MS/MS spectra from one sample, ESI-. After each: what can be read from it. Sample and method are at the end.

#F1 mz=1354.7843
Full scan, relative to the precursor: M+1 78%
100.0407/38 <C4H6NO2->, 101.0245/57 <C4H5O3->, 112.0407/20 <C5H6NO2->, 113.0247/36 <C5H5O3->, 125.0246/16 <C6H5O3->, 126.0559/36 <C6H8NO2->, 142.0509/30 <C6H8NO3->, 143.0352/22 <C6H7O4->, 154.0512/15 <C7H8NO3->, 161.0454/17 <C6H9O5->
170.0463/19 <C7H8NO4->, 262.0940/26 <C10H16NO7->, 290.0883/308 <C11H16NO8->, 536.5053/34, 698.5596/16, 860.6190/26 <C45H86N3O12->, 1063.6954/100, 1354.7848/999 <C65H116N3O26- (precursor)>
Identity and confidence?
[M-H]- of C65H117N3O26; a weak lead is GM2 d20:1/14:0, CCCCCCCCCCCCCCCC=CC(O)C(COC1OC(CO)C(OC2OC(CO)C(OC3OC(CO)C(O)C(O)C3NC(C)=O)C(OC3(C(=O)O)CC(O)C(NC(C)=O)C(C(O)C(O)CO)O3)C2O)C(O)C1O)NC(=O)CCCCCCCCCCCCC or something close to it. RT = 713 s CE 30.
Structure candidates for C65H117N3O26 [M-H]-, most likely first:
- GM2 d18:1/16:0, CCCCCCCCCCCCCC=CC(O)C(COC1OC(CO)C(OC2OC(CO)C(OC3OC(CO)C(O)C(O)C3NC(C)=O)C(OC3(C(=O)O)CC(O)C(NC(C)=O)C(C(O)C(O)CO)O3)C2O)C(O)C1O)NC(=O)CCCCCCCCCCCCCCC 30%
- GM2 d20:1/14:0, CCCCCCCCCCCCCCCC=CC(O)C(COC1OC(CO)C(OC2OC(CO)C(OC3OC(CO)C(O)C(O)C3NC(C)=O)C(OC3(C(=O)O)CC(O)C(NC(C)=O)C(C(O)C(O)CO)O3)C2O)C(O)C1O)NC(=O)CCCCCCCCCCCCC 8%
- CCCCCCCCCCCCCC=CC(O)C(COC1OC(CO)C(OC2OC(CO)C(OC3OC(COC4(C(=O)O)CC(O)C(NC(C)=O)C(C(O)C(O)CO)O4)C(O)C(O)C3NC(C)=O)C(O)C2O)C(O)C1O)NC(=O)CCCCCCCCCCCCCCC 3%
- not listed 59%

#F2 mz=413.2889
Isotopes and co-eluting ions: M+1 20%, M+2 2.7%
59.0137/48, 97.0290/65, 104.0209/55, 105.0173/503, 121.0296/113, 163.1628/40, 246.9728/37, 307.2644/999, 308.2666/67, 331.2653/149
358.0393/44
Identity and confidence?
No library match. Formula: undetermined. RT = 716 s CE 30.

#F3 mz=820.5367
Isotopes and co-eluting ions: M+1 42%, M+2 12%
59.0136/154 <C2H3O2->, 78.9592/48 <O3P->, 81.0345/60 <C5H5O->, 83.0503/999 <C5H7O->, 97.0275/77, 97.0330/105, 127.0399/105 <C6H7O3->, 133.8623/43, 257.1758/524 <C14H25O4->, 281.2487/537 <C18H33O2->
365.9034/53, 506.3273/100 <C25H49NO7P->, 540.8738/52, 607.5259/49, 641.3573/52, 681.5222/52 <C40H74O6P->, 746.4990/273 <C39H73NO10P- (loss of C3H6O2)>
Which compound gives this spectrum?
A weak lead: PC 32:2;O2, C40H76NO10P, [M+CH3COO]-. RT = 716 s CE 30.

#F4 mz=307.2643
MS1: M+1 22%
59.0137/15 <C2H3O2->, 97.0290/6 <C5H5O2->, 289.2549/6 <C20H33O- (loss of H2O)>, 307.2643/999 <C20H35O2- (precursor)>
Identity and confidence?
Likely formula C20H36O2 ([M-H]-, ion C20H35O2-). RT = 718 s CE 30.

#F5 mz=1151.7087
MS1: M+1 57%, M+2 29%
83.0140/67 <C4H3O2->, 85.0297/30, 87.0088/496 <C3H3O3->, 89.0245/33, 100.0406/32, 101.0247/42 <C4H5O3->, 113.0245/58 <C5H5O3->, 126.0562/65 <C6H8NO2->, 138.0563/63 <C7H8NO2->, 142.0514/63 <C6H8NO3->
168.0663/37, 290.0551/34, 290.0883/999 <C11H16NO8->, 536.5082/44, 1151.7097/569 <C57H103N2O21- (precursor)>
Which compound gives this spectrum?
Likely formula C57H104N2O21 ([M-H]-, ion C57H103N2O21-). RT = 718 s CE 30.
Structure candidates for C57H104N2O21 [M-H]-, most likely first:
- GM3 d18:1/16:0, CCCCCCCCCCCCCC=CC(O)C(COC1OC(CO)C(OC2OC(CO)C(O)C(OC3(C(=O)O)CC(O)C(NC(C)=O)C(C(O)C(O)CO)O3)C2O)C(O)C1O)NC(=O)CCCCCCCCCCCCCCC 30%
- GM3 d20:1/14:0, CCCCCCCCCCCCCCCC=CC(O)C(COC1OC(CO)C(OC2OC(CO)C(O)C(OC3(C(=O)O)CC(O)C(NC(C)=O)C(C(O)C(O)CO)O3)C2O)C(O)C1O)NC(=O)CCCCCCCCCCCCC 10%
- CCCCCCCCCCCCCCC=CC(O)C(COC1OC(CO)C(OC2OC(CO)C(O)C(OC3(C(=O)O)CC(O)C(NC(C)=O)C(C(O)C(O)CO)O3)C2O)C(O)C1O)NC(=O)CCCCCCCCCCCCCC 3%
- CCCCCCCCCC=CC(O)C(COC1OC(CO)C(OC2OC(CO)C(O)C(OC3(C(=O)O)CC(O)C(NC(C)=O)C(C(O)C(O)CO)O3)C2O)C(O)C1O)NC(=O)CCCCCCCCCCCCCCCCCCC 3%
- not listed 54%

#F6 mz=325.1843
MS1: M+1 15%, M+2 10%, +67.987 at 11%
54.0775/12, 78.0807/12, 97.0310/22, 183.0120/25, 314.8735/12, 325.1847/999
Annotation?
Ion formula probably C18H29O3S-. RT = 719 s CE 30.

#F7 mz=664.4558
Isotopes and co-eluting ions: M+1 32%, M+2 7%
59.0138/94 <C2H3O2->, 97.0275/77, 97.0329/73, 122.0814/43 <C4H12NO3->, 175.8199/50, 218.0835/46 <C12H12NO3->, 224.0696/58 <C7H15NO5P->, 242.0830/46 <C14H12NO3->, 365.3425/999 <C24H45O2->, 481.7349/52
584.1317/50, 590.4225/263 <C31H61NO7P- (loss of C3H6O2)>
Annotation?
A weak lead: LPC 24:1, C32H64NO7P, [M+CH3COO]-. RT = 720 s CE 30.

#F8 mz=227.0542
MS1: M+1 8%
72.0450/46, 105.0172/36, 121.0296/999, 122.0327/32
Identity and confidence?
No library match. Tentative formulas, best first: C8H10F3O4- (50% of fragment height). RT = 721 s CE 30.

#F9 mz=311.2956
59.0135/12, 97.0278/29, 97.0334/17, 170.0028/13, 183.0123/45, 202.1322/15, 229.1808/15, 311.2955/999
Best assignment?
Ion formula probably C20H39O2-. The spectrum may be mixed. RT = 724 s CE 30.

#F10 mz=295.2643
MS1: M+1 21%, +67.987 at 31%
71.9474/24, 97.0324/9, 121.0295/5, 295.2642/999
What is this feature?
Ion formula probably C19H35O2-. RT = 725 s CE 30.

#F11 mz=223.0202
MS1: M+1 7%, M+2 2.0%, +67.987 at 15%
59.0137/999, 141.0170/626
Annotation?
Reads as salt cluster ion (C6H9O6Na2-). RT = 726 s CE 30.

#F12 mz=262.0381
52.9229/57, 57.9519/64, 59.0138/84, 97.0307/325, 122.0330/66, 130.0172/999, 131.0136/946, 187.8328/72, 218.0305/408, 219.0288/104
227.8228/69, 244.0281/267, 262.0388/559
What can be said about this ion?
Reads as metal adduct ion. RT = 727 s CE 30.

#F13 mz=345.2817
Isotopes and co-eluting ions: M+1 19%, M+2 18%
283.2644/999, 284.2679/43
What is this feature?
Ion formula probably C20H39O4-. The selected precursor is its M+2 isotope peak. RT = 729 s CE 30.

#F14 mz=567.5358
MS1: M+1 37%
72.8113/42, 283.2644/999 <C18H35O2->
Best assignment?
Composition C36H71O4-; not identified further. RT = 731 s CE 30.

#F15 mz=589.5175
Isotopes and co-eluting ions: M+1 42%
283.2644/999 <C18H35O2->, 589.5179/191 <C36H70NaO4- (precursor)>
What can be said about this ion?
Ion formula probably C36H70NaO4-. This ion alone may not settle the call. RT = 731 s CE 30.

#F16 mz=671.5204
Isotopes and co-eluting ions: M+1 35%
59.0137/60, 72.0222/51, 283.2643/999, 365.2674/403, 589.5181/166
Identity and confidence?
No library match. Tentative formulas, best first: C37H71N2O8- (100% of fragment height). Small ions: 59.0137 C2H3O2-. RT = 731 s CE 30.

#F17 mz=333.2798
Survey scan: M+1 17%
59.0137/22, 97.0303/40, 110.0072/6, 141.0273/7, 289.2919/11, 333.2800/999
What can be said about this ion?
Ion formula probably C20H38NaO2-. This ion alone may not settle the call. RT = 732 s CE 30.

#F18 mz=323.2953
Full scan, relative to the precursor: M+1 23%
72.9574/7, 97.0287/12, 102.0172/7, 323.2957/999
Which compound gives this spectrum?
Ion formula probably C21H39O2-. RT = 734 s CE 30.

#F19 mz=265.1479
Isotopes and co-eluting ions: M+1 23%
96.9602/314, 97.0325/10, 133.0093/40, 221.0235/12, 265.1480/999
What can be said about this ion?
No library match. Tentative formulas, best first: C12H25O4S- (49% of fragment height). RT = 735 s CE 30.

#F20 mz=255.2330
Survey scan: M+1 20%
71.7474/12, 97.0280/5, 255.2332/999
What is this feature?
Composition C16H31O2-; not identified further. May be an in-source fragment. RT = 735 s CE 30.

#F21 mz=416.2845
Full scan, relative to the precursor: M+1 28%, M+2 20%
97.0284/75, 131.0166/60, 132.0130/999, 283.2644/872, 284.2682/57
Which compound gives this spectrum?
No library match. Tentative formulas, best first: C22H42NO4S- (87% of fragment height). The first would be C22H43NO4S as [M-H]-. If C22H42NO4S-: fragments: 283.2644 C18H35O2-, 132.0130 C4H6NO2S-, 131.0166 C5H7O2S-, 97.0284 C5H5O2-. RT = 736 s CE 30.

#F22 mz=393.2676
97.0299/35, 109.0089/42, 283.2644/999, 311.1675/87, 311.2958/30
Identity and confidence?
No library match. Tentative formulas, best first: C20H41O5S- (68% of fragment height). RT = 736 s CE 30.

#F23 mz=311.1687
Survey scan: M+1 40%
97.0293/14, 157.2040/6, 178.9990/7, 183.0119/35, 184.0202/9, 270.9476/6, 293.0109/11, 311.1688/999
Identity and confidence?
Reads as metal adduct ion. RT = 736 s CE 30.

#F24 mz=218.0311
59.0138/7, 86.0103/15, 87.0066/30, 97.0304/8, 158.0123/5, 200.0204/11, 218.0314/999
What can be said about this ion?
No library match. Formula: undetermined. Neutral losses: H2O to 200.0204. Small ions: 59.0138 C2H3O2-. RT = 737 s CE 30.

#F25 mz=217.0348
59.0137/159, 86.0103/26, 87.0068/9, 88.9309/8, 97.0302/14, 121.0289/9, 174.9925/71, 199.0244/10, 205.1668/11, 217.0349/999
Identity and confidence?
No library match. Formula: undetermined. Small ions: 97.0302 C5H5O2-, 59.0137 C2H3O2-. RT = 737 s CE 30.

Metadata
Source: Mus musculus
MS platform: Thermo Q Exactive Plus Orbitrap
Run details: strain: N2A Piezo1 knockout cell line; time: 48 hours after transfection; method: negative ionization, reversed phase lipidomics; material: Neuro2A cells; chromatography: Reversed phase; Agilent InfinityLab Poroshell 120 EC-C18 (100 x 3mm,2.7um)
Project: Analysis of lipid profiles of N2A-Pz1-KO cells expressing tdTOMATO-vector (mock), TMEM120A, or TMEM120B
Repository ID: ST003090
